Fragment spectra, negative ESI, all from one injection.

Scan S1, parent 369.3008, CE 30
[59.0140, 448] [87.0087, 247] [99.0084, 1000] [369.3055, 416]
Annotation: C22H41O4-; most likely C22H42O4 as [M-H]-. No structure assigned. (p = 0.78) The spectrum may be mixed. Retention 6.2 min.
Candidates for C22H42O4 [M-H]-, with the chance of each: 4-octadecoxy-4-oxobutanoic acid, CCCCCCCCCCCCCCCCCCOC(=O)CCC(=O)O: 27% | 4-(16-methylheptadecoxy)-4-oxobutanoic acid, CC(C)CCCCCCCCCCCCCCCOC(=O)CCC(=O)O: 8% | other: 65%
Fragment ions: 59.0140: C2H3O2- | 87.0087: C3H3O3- | 99.0084: C4H3O3-

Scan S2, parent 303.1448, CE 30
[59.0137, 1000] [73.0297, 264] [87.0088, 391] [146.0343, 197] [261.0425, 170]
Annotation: The ion is C14H23O7-. A better scan would help confirm this. (p = 0.96) The spectrum may be mixed. Retention 6.2 min.
Fragment ions: 59.0137: C2H3O2- | 73.0297: C3H5O2- | 87.0088: C3H3O3-

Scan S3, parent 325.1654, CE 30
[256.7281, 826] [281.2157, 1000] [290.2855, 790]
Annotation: Tentative composition C17H25O6-. This ion alone may not settle the call. The spectrum may be mixed. Retention 6.2 min.

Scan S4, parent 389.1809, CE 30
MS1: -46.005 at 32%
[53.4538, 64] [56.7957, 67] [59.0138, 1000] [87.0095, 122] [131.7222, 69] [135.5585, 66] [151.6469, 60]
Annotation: Tentative composition C18H29O9-. (p = 0.67). Retention 6.3 min.
Fragment ions: 59.0138: C2H3O2- | 87.0095: C3H3O3-

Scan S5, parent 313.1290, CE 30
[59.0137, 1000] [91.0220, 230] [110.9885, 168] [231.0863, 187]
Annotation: Tentative composition C15H21O7-. (p = 0.79) The spectrum may be mixed. Retention 6.3 min.
Fragment ions: 59.0137: C2H3O2-

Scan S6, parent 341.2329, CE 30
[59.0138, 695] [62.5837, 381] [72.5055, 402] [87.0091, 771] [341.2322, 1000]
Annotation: The ion is C19H33O5-. (p = 0.99) The spectrum may be mixed. Retention 6.3 min.
Fragment ions: 59.0138: C2H3O2- | 87.0091: C3H3O3- | 341.2322: precursor

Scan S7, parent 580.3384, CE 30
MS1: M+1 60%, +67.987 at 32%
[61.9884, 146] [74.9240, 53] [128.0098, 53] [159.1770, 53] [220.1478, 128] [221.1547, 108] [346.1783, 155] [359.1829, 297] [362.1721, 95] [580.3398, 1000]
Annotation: Tentative composition C33H46N3O6-. (p = 0.81). Retention 6.3 min.
Fragment ions: 128.0098: C3H2N3O3- | 220.1478: C14H20O2-• | 221.1547: C14H21O2- | 346.1783: C20H26O5-• | 362.1721: C18H24N3O5- | 580.3398: precursor

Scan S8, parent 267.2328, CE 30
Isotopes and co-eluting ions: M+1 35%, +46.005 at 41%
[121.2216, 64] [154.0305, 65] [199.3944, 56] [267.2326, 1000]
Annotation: The ion is C17H31O2-. A better scan would help confirm this. Retention 6.3 min.

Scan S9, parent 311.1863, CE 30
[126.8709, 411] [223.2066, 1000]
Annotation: C17H27O5-; most likely C17H28O5 as [M-H]-. No structure assigned. A better scan would help confirm this. (p = 0.79) The spectrum may be mixed. Retention 6.2 min.
Candidates for C17H28O5 [M-H]-, with the chance of each: COC(C)(C)CCCC(C)CC=C(C(=O)O)C(C)=CC(=O)O: 40% | 5-oxo-2-(1-oxododecan-2-yl)oxolane-2-carboxylic acid, CCCCCCCCCCC(C=O)C1(C(=O)O)CCC(=O)O1: 4% | other: 56%
Fragment ions: 223.2066: C15H27O- (loss of C2O4)

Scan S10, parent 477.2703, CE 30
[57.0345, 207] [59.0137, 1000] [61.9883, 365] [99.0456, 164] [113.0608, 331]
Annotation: Tentative composition C23H41O10-. This ion alone may not settle the call. (p = 0.85) The spectrum may be mixed. Retention 6.3 min.
Fragment ions: 57.0345: C3H5O- | 59.0137: C2H3O2- | 99.0456: C5H7O2- | 113.0608: C6H9O2-

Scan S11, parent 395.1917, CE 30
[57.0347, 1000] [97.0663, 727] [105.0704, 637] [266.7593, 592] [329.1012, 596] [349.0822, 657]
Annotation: Tentative composition C17H31O10-. This ion alone may not settle the call. (p = 0.65). Retention 6.2 min.
Fragment ions: 57.0347: C3H5O- | 97.0663: C6H9O- | 105.0704: C8H9-

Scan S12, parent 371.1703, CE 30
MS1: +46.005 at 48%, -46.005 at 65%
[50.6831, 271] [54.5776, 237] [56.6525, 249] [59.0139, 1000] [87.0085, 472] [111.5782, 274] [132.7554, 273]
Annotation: The ion is C18H27O8-. (p = 0.99). Retention 6.3 min.
Fragment ions: 59.0139: C2H3O2- | 87.0085: C3H3O3-

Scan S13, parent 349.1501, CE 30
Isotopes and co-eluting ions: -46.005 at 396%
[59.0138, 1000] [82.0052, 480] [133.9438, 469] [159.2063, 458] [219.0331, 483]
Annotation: Tentative composition C15H25O9-. A better scan would help confirm this. (p = 0.83). Retention 6.2 min.
Fragment ions: 59.0138: C2H3O2- | 82.0052: C4H2O2-•

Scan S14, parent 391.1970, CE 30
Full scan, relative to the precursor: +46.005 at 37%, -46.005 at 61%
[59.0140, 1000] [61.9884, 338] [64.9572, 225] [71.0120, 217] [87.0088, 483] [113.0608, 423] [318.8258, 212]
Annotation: Tentative composition C18H31O9-. (p = 0.66). Retention 6.3 min.
Fragment ions: 59.0140: C2H3O2- | 87.0088: C3H3O3- | 113.0608: C6H9O2-

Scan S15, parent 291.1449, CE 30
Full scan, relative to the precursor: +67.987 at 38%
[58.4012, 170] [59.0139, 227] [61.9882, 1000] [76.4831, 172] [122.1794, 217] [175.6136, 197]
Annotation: Tentative composition C13H23O7-. This ion alone may not settle the call. Much of the strong signal is not assigned to this ion. Retention 6.2 min.

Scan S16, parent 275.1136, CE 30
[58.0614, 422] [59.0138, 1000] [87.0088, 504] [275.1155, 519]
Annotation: Tentative composition C12H19O7-. A better scan would help confirm this. (p = 0.79) The spectrum may be mixed. Retention 6.2 min.
Fragment ions: 59.0138: C2H3O2- | 87.0088: C3H3O3- (loss of C9H16O4) | 275.1155: precursor

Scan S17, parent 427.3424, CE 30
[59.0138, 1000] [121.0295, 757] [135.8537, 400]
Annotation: C25H47O5-; most likely C24H46O3 as [M+HCOO]-. No structure assigned. This ion alone may not settle the call. (p = 0.77) The spectrum may be mixed. Retention 6.3 min.
Fragment ions: 59.0138: C2H3O2- | 121.0295: C7H5O2-

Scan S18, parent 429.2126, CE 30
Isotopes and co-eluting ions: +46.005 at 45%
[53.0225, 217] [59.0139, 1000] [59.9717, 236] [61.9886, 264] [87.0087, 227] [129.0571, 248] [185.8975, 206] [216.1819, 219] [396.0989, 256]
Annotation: The ion is C21H33O9-. A better scan would help confirm this. Retention 6.3 min.

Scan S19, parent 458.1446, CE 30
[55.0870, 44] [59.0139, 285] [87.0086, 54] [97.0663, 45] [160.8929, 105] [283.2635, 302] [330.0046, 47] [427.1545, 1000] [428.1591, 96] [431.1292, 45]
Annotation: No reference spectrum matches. Formula: undetermined. Retention 6.3 min.

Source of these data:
Sample origin: Caenorhabditis elegans
Instrument: Thermo Orbitrap ID-X Tribrid
Medium: NGM plates with OP50, 51 mM NaCl
Material: whole worms (day 1 adults)
Genotype: osm-8(dr170) mutant
Time: day 1 adult
Method: negative mode lipidomics, C18
Sample metadata: sample source: C.Elegans tissue
Data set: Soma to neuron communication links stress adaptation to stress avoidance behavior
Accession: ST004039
